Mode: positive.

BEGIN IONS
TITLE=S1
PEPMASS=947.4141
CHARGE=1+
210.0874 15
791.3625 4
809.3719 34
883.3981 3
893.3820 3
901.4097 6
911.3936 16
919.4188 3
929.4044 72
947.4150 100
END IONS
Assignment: No formula scored well. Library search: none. Elutes at 4.0 min.

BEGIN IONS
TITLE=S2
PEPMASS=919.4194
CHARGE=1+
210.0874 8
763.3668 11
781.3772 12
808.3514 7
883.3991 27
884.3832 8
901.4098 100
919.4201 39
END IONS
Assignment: No formula scored well. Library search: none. Elutes at 4.0 min.

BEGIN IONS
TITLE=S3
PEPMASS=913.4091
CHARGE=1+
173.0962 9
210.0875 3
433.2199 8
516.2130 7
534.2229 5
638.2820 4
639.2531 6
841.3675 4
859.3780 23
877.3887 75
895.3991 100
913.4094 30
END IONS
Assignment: No formula scored well. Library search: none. Elutes at 4.1 min.

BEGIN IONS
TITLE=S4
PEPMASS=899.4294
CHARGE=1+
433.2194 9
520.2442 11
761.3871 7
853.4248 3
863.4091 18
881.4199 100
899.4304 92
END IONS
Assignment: No formula scored well. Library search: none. Elutes at 4.1 min.

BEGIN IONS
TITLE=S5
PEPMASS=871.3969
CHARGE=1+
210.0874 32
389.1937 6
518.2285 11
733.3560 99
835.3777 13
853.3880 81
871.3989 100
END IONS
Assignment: No formula scored well. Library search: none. Elutes at 4.2 min.

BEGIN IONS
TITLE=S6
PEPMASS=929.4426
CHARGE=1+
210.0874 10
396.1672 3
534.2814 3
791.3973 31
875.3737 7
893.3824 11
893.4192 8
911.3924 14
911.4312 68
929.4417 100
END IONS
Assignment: No formula scored well. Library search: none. Elutes at 4.2 min.

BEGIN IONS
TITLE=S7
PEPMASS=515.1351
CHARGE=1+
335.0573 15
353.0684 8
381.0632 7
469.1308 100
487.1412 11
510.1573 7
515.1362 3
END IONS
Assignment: No formula scored well. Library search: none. Elutes at 5.0 min.

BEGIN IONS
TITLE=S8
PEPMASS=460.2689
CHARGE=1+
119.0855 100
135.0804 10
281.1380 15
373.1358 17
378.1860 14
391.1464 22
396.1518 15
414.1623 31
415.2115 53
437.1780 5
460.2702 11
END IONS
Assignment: Fragments with one fitting formula: 119.0855 C9H11+. No formula scored well. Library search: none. Elutes at 5.0 min.

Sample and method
Sample origin: Methylobacter tundripaludum
Instrument: Q-Exactive
Preparation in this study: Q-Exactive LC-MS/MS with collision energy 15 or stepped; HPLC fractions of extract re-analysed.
Title: Methylobacter Natural Product Discovery
